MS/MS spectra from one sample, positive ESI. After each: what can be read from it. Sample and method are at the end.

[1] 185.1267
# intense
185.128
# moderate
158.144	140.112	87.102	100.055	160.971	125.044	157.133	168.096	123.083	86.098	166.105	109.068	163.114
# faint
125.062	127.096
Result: Best ion formula, uncertain: C9H17N2O2+. This scan alone may not settle the call. Observed at 2.1 min.

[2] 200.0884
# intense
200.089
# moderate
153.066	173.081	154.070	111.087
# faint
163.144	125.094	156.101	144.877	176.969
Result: Mass differences fit HCN to 173.081, CO2 to 156.101. Observed at 2.0 min.

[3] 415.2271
# intense
219.111
# moderate
237.121 [C10H18N2NaO3+]	220.115	260.142
# faint
177.949
Result: Best ion formula, uncertain: C20H32N4NaO4+. (p = 0.80). Observed at 2.2 min.

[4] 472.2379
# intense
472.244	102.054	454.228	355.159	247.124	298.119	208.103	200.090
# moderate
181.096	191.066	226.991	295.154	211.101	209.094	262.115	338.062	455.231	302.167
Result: By mass alone: 102.054 C4H8NO2+. Observed at 2.1 min.

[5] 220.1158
# intense
144.067 [C6H10NO3+ (loss of C3H8O2)]	121.087 [C5H13O3+ (loss of C4H5NO2)]
# moderate
103.075 [C5H11O2+]
# faint
144.031
Result: Ion C9H18NO5+, likely [M+H]+ of C9H17NO5; structure open. Likely class: Carboxylic acids and derivatives. (p = 0.87). Observed at 2.2 min.

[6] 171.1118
# intense
171.113 [C8H15N2O2+ precursor]
# moderate
143.119 [C7H15N2O+ (loss of CO)]
# faint
126.093 [C7H12NO+ (loss of CH3NO)]	98.099	100.051	109.900	99.099	110.064	155.105	148.005	153.062
Result: Best ion formula, uncertain: C8H15N2O2+. (p = 0.81). Observed at 1.6 min.
Ranked candidates for C8H14N2O2 [M+H]+: 2-methyl-5-propan-2-yl-2,5-dihydropyrazine-3,6-diol, CC1N=C(O)C(C(C)C)N=C1O: 0.46 | Levetiracetam, CCC(C(N)=O)N1CCCC1=O: 0.06 | other: 0.48

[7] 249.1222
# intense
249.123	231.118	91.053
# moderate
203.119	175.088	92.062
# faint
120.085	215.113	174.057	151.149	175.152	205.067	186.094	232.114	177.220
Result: Mass differences fit CH2O2 to 203.119. Observed at 2.2 min.

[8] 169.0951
# intense
169.098 [C8H13N2O2+ precursor]	141.103 [C7H13N2O+ (loss of CO)]
# moderate
113.109 [C6H13N2+ (loss of C2O2)]
# faint
99.054 [C4H7N2O+ (loss of C4H6O)]	89.060	114.095	126.084	108.028	115.054
Result: Ion C8H13N2O2+, likely [M+H]+ of C8H12N2O2; structure open. (p = 0.84). Observed at 1.9 min.

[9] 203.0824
# intense
155.081 [C7H11N2O2+ (loss of CH4S)]	188.072
# moderate
156.087	155.055	96.049	178.978	144.066	84.007 [C3H2NO2+]	187.104	184.088	184.962	169.082	110.062 [C6H8NO+ (loss of C2H7NOS)]	146.057	141.110
# faint
144.047 [C6H10NOS+ (loss of C2H5NO)]	110.104	167.110
Result: Ion C8H15N2O2S+, likely [M+H]+ of C8H14N2O2S; structure open. This scan alone may not settle the call. (p = 0.85). Observed at 1.7 min.

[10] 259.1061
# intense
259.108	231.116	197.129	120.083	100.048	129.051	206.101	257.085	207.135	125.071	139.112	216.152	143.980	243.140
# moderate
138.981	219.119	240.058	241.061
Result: Composition C14H15N2O3+; not identified further. This ion alone may not settle the call. Some main peaks are unassigned, so the spectrum may be mixed. Observed at 2.1 min.

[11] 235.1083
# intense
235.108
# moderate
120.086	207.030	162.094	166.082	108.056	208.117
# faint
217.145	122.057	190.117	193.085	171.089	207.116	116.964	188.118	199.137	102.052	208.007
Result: Best ion formula, uncertain: C12H15N2O3+. This scan alone may not settle the call. Observed at 1.7 min.

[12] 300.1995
# intense
283.175 [C12H27O7+ (loss of NH3)]
# moderate
284.180	261.128	133.086 [C6H13O3+]
# faint
89.060 [C4H9O2+]	300.196	177.113	121.066
Result: Likely Hexaethylene glycol, OCCOCCOCCOCCOCCOCCO (C12H26O7, [M+NH4]+). Likely class: Organooxygen compounds. This scan alone may not settle the call. (p = 0.88). Observed at 2.3 min.
Ranked candidates for C12H26O7 [M+NH4]+: Hexaethylene glycol, OCCOCCOCCOCCOCCOCCO: 0.88 | other: 0.12

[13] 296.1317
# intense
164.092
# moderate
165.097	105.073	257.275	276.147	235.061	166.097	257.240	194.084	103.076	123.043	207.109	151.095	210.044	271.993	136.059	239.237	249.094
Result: Mass differences fit C5H8O4 to 164.092. Observed at 2.1 min.

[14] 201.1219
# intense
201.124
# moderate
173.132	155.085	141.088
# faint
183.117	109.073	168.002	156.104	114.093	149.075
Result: Mass differences fit CH3NO to 156.104. Observed at 1.6 min.

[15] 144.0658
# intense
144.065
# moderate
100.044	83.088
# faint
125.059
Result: Composition C6H10NO3+; not identified further. Possibly formed in the source. Observed at 2.2 min.

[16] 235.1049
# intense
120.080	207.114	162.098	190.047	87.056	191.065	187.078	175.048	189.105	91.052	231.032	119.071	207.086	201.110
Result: Mass differences fit CO to 207.114. By mass alone: 87.056 C3H7N2O+. Observed at 2.1 min.

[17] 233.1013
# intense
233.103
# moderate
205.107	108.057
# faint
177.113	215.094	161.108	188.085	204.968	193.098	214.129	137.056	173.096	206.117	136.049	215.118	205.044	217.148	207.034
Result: Mass differences fit H2O to 215.094, CO to 205.107. Formula candidates: C11H13N4O2+ (score 0.63, explains 57%); C10H17O6+ (score 0.36, explains 36%). The first would be C11H12N4O2 as [M+H]+. If C11H13N4O2+: fragments: 215.094 C11H11N4O+, 205.107 C10H13N4O+, 193.098 C10H13N2O2+, 161.108 C10H13N2+, 136.049 C6H6N3O+, 108.057 C5H6N3+. Observed at 1.6 min.

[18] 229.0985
# intense
229.100 [C10H17N2O2S+ precursor]	181.098 [C9H13N2O2+ (loss of CH4S)]
# moderate
182.101
# faint
125.071 [C6H9N2O+]
Result: Tentatively cyclo(methionylpropyl), CSCCC1NC(=O)C2CCCN2C1=O or a related isomer (C10H16N2O2S, [M+H]+). (p = 0.59). Observed at 2.3 min.
Ranked candidates for C10H16N2O2S [M+H]+: cyclo(methionylpropyl), CSCCC1NC(=O)C2CCCN2C1=O: 0.59 | other: 0.41

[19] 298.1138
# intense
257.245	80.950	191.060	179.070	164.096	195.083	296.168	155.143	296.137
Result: Composition C14H17N3NaO3+; not identified further. This ion alone may not settle the call. Observed at 2.1 min.

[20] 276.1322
# intense
259.108 [C14H15N2O3+ (loss of NH3)]
# moderate
276.134 [C14H18N3O3+ precursor]	231.119	260.108	232.120
# faint
120.084	106.050 [C3H8NO3+]	207.030	99.044	153.068
Result: Tentatively Cyclo(S-Phe-S-Gln), NC(=O)CCC1NC(=O)C(Cc2ccccc2)NC1=O or a related isomer (C14H17N3O3, [M+H]+). (p = 0.63). Observed at 2.1 min.
Ranked candidates for C14H17N3O3 [M+H]+: Cyclo(S-Phe-S-Gln), NC(=O)CCC1NC(=O)C(Cc2ccccc2)NC1=O: 0.63 | other: 0.37

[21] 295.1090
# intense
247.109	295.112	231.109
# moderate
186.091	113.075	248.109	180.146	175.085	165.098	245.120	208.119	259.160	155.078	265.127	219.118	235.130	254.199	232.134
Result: Mass differences fit CH4S to 247.109. Formula candidates: C14H19N2O3S+ (score 0.26, explains 57%). Observed at 2.3 min.

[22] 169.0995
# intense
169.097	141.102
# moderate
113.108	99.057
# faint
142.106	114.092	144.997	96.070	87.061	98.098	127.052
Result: By mass alone: 99.057 C4H7N2O+. Observed at 1.9 min.

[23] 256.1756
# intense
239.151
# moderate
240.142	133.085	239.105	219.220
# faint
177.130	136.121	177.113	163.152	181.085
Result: Mass differences fit NH3 to 239.151. Observed at 2.1 min.

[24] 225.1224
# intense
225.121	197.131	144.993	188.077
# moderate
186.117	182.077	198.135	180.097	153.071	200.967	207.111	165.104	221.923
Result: Mass differences fit CO to 197.131, C2H4O2 to 165.104. Observed at 2.0 min.

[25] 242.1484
# intense
225.123 [C11H17N2O3+ (loss of NH3)]	242.148 [C11H20N3O3+ precursor]	197.128 [C10H17N2O2+ (loss of CH3NO)]
# moderate
197.077	209.108	97.104	129.066 [C5H9N2O2+]	207.133	181.092	226.111	183.064	167.075	219.048	167.107 [C10H15O2+ (loss of CH5N3O)]	199.046	169.124 [C10H17O2+ (loss of CH3N3O)]
Result: Tentatively CC(C)CC1NC(=O)C(CCC(N)=O)NC1=O or a related isomer (C11H19N3O3, [M+H]+). Likely class: Carboxylic acids and derivatives. This scan alone may not settle the call. (p = 0.67). Observed at 2.0 min.
Ranked candidates for C11H19N3O3 [M+H]+: CC(C)CC1NC(=O)C(CCC(N)=O)NC1=O: 0.67 | other: 0.33

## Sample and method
Sample origin: Staphylococcus aureus
Mass spectrometer: maXis
Preparation in this study: Mouse samples and SA113 culture extracts (EtOAc/CHCl3 or MeOH) analysed by LC-MS on a maXis qTOF instrument.
Sample metadata: extract: ethyl acetate/chloroform; strain: SA113
Title: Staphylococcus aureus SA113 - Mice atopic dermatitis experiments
